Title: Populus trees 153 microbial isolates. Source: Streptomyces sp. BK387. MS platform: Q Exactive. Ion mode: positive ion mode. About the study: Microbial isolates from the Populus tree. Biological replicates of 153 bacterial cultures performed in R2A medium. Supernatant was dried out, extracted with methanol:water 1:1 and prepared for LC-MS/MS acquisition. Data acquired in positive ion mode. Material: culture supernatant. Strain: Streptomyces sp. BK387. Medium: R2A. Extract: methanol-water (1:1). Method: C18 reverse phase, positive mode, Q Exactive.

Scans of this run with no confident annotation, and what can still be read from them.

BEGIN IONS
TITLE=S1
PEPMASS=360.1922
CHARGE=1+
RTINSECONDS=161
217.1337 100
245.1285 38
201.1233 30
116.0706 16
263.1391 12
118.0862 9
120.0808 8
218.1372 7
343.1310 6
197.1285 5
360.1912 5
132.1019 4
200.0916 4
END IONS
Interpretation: Tentatively Pro-Phe-Pro, O=C(NC(Cc1ccccc1)C(=O)N1CCCC1C(=O)O)C1CCCN1 or a related isomer (C19H25N3O4, [M+H]+). Likely class: Polypeptides. Estimated probability 0.51.
Ranked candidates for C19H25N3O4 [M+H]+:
Pro-Phe-Pro, O=C(NC(Cc1ccccc1)C(=O)N1CCCC1C(=O)O)C1CCCN1 (0.28)
Phe-Pro-Pro, NC(Cc1ccccc1)C(=O)N1CCCC1C(=O)N1CCCC1C(=O)O (0.22)
something else (0.50)
Peaks:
116.0706 = C5H10NO2+
118.0862 = C5H12NO2+
120.0808 = C8H10N+
132.1019 = C6H14NO2+
197.1285 = C10H17N2O2+
200.0916 = C9H14NO4+
201.1233 = C9H17N2O3+
217.1337 = C13H17N2O+
245.1285 = C14H17N2O2+
263.1391 = C14H19N2O3+ (C5H7NO lost)
360.1912 = C19H26N3O4+ (precursor)

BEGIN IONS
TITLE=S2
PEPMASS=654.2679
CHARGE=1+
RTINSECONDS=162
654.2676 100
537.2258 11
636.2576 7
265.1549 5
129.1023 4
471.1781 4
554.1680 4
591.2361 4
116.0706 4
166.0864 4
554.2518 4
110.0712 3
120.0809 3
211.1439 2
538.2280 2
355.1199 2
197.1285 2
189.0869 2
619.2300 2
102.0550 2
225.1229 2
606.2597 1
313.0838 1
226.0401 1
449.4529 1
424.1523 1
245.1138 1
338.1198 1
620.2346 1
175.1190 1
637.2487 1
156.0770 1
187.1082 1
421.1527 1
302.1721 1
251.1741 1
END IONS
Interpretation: Candidate ion formulas, none certain: C34H36N7O7+ (score 0.15, explains 100%). Losses from the precursor: H2O to 636.2576, H2O + NH3 to 619.2300. Fragments with one fitting formula: 156.0770 C6H10N3O2+, 129.1023 C6H13N2O+, 120.0809 C8H10N+, 116.0706 C5H10NO2+, 110.0712 C5H8N3+, 102.0550 C4H8NO2+. Possible markers: 120.0809 (phenylalanine immonium), 110.0712 (histidine immonium).

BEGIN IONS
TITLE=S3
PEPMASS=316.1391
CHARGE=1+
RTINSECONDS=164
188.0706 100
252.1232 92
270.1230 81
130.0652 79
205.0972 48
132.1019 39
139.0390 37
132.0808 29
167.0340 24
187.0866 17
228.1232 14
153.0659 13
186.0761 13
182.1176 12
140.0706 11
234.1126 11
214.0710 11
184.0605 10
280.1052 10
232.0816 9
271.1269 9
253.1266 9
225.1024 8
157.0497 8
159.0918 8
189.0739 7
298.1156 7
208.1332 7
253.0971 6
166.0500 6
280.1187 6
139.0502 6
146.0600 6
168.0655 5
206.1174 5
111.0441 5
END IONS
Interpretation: Likely formula C14H21NO7 ([M+H]+, ion C14H22NO7+). A better scan would help confirm this. Estimated probability 0.87.
Peaks:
111.0441 = C6H7O2+
130.0652 = C9H8N+
132.0808 = C9H10N+
132.1019 = C6H14NO2+
139.0390 = C7H7O3+
140.0706 = C7H10NO2+
146.0600 = C9H8NO+
157.0497 = C7H9O4+
166.0500 = C8H8NO3+
167.0340 = C8H7O4+
168.0655 = C8H10NO3+
182.1176 = C10H16NO2+
184.0605 = C8H10NO4+
186.0761 = C8H12NO4+
188.0706 = C11H10NO2+
206.1174 = C12H16NO2+
208.1332 = C12H18NO2+
214.0710 = C9H12NO5+
228.1232 = C11H18NO4+ (C3H4O3 lost)
232.0816 = C9H14NO6+ (C5H8O lost)
234.1126 = C13H16NO3+ (CH6O4 lost)
252.1232 = C13H18NO4+ (CH2O2 + H2O lost)
280.1187 = C14H18NO5+ (2 H2O lost)

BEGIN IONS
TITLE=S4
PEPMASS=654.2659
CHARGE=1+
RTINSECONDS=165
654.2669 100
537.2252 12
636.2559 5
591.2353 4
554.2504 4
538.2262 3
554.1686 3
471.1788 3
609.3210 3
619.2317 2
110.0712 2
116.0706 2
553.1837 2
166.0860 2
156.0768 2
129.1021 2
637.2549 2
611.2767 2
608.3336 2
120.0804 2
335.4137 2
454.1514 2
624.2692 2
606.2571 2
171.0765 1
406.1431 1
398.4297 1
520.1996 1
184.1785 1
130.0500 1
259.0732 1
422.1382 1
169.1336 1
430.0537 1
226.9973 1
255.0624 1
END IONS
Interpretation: Candidate ion formulas, none certain: C33H40N3O11+ (score 0.37, explains 74%). Losses from the precursor: H2O to 636.2559. Fragments with one fitting formula: 171.0765 C7H11N2O3+, 169.1336 C9H17N2O+, 156.0768 C6H10N3O2+, 130.0500 C5H8NO3+, 129.1021 C6H13N2O+, 120.0804 C8H10N+, 116.0706 C5H10NO2+, 110.0712 C5H8N3+. Possible markers: 110.0712 (histidine immonium).

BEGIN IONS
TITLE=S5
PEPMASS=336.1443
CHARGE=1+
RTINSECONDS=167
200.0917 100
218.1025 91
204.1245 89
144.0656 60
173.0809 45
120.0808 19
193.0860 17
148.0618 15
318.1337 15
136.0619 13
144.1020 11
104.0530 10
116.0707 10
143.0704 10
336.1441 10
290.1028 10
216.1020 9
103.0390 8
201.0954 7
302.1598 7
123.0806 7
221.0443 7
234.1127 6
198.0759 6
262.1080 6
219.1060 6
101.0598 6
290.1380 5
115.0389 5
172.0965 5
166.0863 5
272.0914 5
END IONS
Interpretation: Losses from the precursor: H2O to 318.1337. Fragments with one fitting formula: 148.0618 C6H6N5+, 144.1020 C7H14NO2+, 144.0656 C6H10NO3+, 143.0704 C7H11O3+, 136.0619 C5H6N5+, 123.0806 C8H11O+, 120.0808 C8H10N+, 116.0707 C5H10NO2+, 115.0389 C5H7O3+, 103.0390 C4H7O3+, 101.0598 C5H9O2+. Possible markers: 120.0808 (phenylalanine immonium).

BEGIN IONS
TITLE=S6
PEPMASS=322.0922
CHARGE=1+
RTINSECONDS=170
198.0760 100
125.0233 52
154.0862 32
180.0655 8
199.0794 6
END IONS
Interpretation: Best ion formula, uncertain: C15H16NO7+. A better scan would help confirm this. Estimated probability 0.84.
Peaks:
125.0233 = C6H5O3+
154.0862 = C8H12NO2+
180.0655 = C9H10NO3+
198.0760 = C9H12NO4+

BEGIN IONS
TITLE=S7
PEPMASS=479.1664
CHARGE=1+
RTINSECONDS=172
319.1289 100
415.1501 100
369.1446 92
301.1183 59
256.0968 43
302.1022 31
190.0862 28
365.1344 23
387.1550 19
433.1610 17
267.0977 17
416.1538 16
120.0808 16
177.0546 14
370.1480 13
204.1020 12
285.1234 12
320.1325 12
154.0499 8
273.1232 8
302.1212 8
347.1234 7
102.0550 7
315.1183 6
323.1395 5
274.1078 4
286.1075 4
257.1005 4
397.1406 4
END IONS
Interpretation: Best ion formula, uncertain: C22H27N2O10+. Estimated probability 0.52.
Peaks:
102.0550 = C4H8NO2+
120.0808 = C8H10N+
154.0499 = C7H8NO3+
177.0546 = C10H9O3+
190.0862 = C11H12NO2+
204.1020 = C12H14NO2+
256.0968 = C15H14NO3+
267.0977 = C12H15N2O5+
273.1232 = C15H17N2O3+
274.1078 = C15H16NO4+
285.1234 = C16H17N2O3+
286.1075 = C16H16NO4+
301.1183 = C16H17N2O4+
302.1022 = C16H16NO5+
315.1183 = C13H19N2O7+
319.1289 = C16H19N2O5+
323.1395 = C19H19N2O3+
347.1234 = C17H19N2O6+
365.1344 = C17H21N2O7+
369.1446 = C20H21N2O5+
387.1550 = C20H23N2O6+ (C2H4O4 lost)
397.1406 = C21H21N2O6+ (CH6O4 lost)
415.1501 = C21H23N2O7+ (CH2O2 + H2O lost)
433.1610 = C21H25N2O8+ (CH2O2 lost)

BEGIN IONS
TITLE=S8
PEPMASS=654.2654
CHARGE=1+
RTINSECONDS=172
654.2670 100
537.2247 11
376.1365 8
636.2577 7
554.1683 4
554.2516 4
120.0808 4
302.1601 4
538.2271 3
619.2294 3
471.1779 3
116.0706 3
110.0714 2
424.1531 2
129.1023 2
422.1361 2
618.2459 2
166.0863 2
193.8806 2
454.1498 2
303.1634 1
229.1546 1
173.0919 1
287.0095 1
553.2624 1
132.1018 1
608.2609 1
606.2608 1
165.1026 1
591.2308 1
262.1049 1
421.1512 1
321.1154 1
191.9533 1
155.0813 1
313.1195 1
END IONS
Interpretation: Candidate ion formulas, none certain: C33H40N3O11+ (score 0.49, explains 93%). Losses from the precursor: H2O + NH3 to 619.2294, 2 H2O to 618.2459, CH2O2 to 608.2609, CH4S to 606.2608. Fragments with one fitting formula: 173.0919 C7H13N2O3+, 165.1026 C9H13N2O+, 155.0813 C7H11N2O2+, 132.1018 C6H14NO2+, 129.1023 C6H13N2O+, 120.0808 C8H10N+, 116.0706 C5H10NO2+, 110.0714 C5H8N3+. Possible markers: 120.0808 (phenylalanine immonium), 110.0714 (histidine immonium).

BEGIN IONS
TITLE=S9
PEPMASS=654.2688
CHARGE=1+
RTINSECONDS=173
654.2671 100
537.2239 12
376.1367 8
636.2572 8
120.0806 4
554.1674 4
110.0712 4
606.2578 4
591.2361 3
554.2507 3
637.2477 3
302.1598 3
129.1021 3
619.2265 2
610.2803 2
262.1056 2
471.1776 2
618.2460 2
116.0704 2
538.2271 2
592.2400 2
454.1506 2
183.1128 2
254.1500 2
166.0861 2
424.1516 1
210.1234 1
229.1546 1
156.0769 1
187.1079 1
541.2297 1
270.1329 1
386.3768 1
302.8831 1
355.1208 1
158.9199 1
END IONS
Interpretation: Losses from the precursor: H2O to 636.2572, CO2 to 610.2803. Fragments with one fitting formula: 156.0769 C6H10N3O2+, 129.1021 C6H13N2O+, 120.0806 C8H10N+, 116.0704 C5H10NO2+, 110.0712 C5H8N3+. Possible markers: 120.0806 (phenylalanine immonium), 110.0712 (histidine immonium).

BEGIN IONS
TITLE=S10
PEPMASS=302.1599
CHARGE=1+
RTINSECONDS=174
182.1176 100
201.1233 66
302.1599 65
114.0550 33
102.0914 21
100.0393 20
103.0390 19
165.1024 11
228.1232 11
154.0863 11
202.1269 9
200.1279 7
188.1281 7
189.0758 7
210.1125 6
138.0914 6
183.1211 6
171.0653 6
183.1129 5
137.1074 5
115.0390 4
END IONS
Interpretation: Composition C14H24NO6+; not identified further. A better scan would help confirm this. Estimated probability 0.97.
Peaks:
100.0393 = C4H6NO2+
102.0914 = C5H12NO+
103.0390 = C4H7O3+
114.0550 = C5H8NO2+
115.0390 = C5H7O3+
138.0914 = C8H12NO+
154.0863 = C8H12NO2+
171.0653 = C8H11O4+
182.1176 = C10H16NO2+
188.1281 = C9H18NO3+
189.0758 = C8H13O5+
200.1279 = C10H18NO3+
210.1125 = C11H16NO3+ (C3H8O3 lost)
228.1232 = C11H18NO4+ (C3H6O2 lost)
302.1599 = C14H24NO6+ (precursor)

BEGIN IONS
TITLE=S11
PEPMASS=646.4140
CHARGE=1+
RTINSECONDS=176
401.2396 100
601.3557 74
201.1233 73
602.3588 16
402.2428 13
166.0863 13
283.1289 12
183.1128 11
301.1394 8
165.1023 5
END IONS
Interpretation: Likely formula C29H55N7O9 ([M+H]+, ion C29H56N7O9+). Estimated probability 0.72.
Peaks:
165.1023 = C9H13N2O+
166.0863 = C9H12NO2+
183.1128 = C9H15N2O2+
201.1233 = C9H17N2O3+
283.1289 = C13H19N2O5+
301.1394 = C13H21N2O6+
401.2396 = C18H33N4O6+
601.3557 = C27H49N6O9+ (C2H7N lost)

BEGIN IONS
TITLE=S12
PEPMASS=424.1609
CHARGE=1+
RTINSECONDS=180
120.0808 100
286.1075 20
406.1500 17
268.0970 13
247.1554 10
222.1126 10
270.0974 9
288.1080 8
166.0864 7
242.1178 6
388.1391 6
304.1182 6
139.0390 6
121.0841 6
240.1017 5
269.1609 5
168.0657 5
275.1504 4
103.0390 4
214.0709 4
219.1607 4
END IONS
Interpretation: Likely formula C20H25NO9 ([M+H]+, ion C20H26NO9+). Likely class: Carboxylic acids and derivatives. Estimated probability 0.88.
Peaks:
103.0390 = C4H7O3+
120.0808 = C8H10N+
139.0390 = C7H7O3+
166.0864 = C9H12NO2+
168.0657 = C8H10NO3+
214.0709 = C9H12NO5+
222.1126 = C12H16NO3+
240.1017 = C15H14NO2+
242.1178 = C15H16NO2+
270.0974 = C12H16NO6+
286.1075 = C16H16NO4+
288.1080 = C12H18NO7+
304.1182 = C16H18NO5+
388.1391 = C20H22NO7+ (2 H2O lost)
406.1500 = C20H24NO8+ (H2O lost)

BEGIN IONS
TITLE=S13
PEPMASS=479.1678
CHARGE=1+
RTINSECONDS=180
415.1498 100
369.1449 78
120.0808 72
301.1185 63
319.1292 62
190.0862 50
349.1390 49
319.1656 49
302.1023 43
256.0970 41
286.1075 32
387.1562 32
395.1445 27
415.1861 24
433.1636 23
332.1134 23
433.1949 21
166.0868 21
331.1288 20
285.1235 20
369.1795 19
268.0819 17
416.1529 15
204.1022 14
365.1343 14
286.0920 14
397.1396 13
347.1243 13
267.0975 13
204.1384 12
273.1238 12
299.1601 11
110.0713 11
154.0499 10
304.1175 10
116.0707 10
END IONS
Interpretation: Best ion formula, uncertain: C22H27N2O10+. Estimated probability 0.52.
Peaks:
116.0707 = C5H10NO2+
120.0808 = C8H10N+
154.0499 = C7H8NO3+
166.0868 = C9H12NO2+
190.0862 = C11H12NO2+
204.1022 = C12H14NO2+
204.1384 = C13H18NO+
256.0970 = C15H14NO3+
267.0975 = C12H15N2O5+
268.0819 = C12H14NO6+
273.1238 = C15H17N2O3+
285.1235 = C16H17N2O3+
286.0920 = C12H16NO7+
286.1075 = C16H16NO4+
299.1601 = C14H23N2O5+
301.1185 = C16H17N2O4+
302.1023 = C16H16NO5+
304.1175 = C16H18NO5+
319.1292 = C16H19N2O5+
319.1656 = C17H23N2O4+
331.1288 = C17H19N2O5+
332.1134 = C17H18NO6+
347.1243 = C17H19N2O6+
349.1390 = C17H21N2O6+
365.1343 = C17H21N2O7+
369.1449 = C20H21N2O5+
387.1562 = C20H23N2O6+ (C2H4O4 lost)
395.1445 = C18H23N2O8+ (C4H4O2 lost)
397.1396 = C21H21N2O6+ (CH6O4 lost)
415.1498 = C21H23N2O7+ (CH2O2 + H2O lost)

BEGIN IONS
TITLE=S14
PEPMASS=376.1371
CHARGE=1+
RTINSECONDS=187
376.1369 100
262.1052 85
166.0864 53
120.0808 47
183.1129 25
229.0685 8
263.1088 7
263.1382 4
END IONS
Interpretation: Likely formula C17H23NO7 ([M+Na]+, ion C17H23NNaO7+). Likely class: Carboxylic acids and derivatives. A better scan would help confirm this. Estimated probability 0.82.
Peaks:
120.0808 = C8H10N+
166.0864 = C9H12NO2+
229.0685 = C8H14NaO6+
262.1052 = C12H17NNaO4+
376.1369 = C17H23NNaO7+ (precursor)

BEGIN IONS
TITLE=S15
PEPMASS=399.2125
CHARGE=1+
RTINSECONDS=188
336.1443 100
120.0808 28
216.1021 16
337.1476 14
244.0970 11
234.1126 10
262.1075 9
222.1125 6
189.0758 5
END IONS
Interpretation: Best ion formula, uncertain: C19H31N2O7+. Estimated probability 0.55.
Peaks:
120.0808 = C8H10N+
189.0758 = C8H13O5+
216.1021 = C13H14NO2+
222.1125 = C12H16NO3+
234.1126 = C13H16NO3+
336.1443 = C17H22NO6+ (C2H9NO lost)
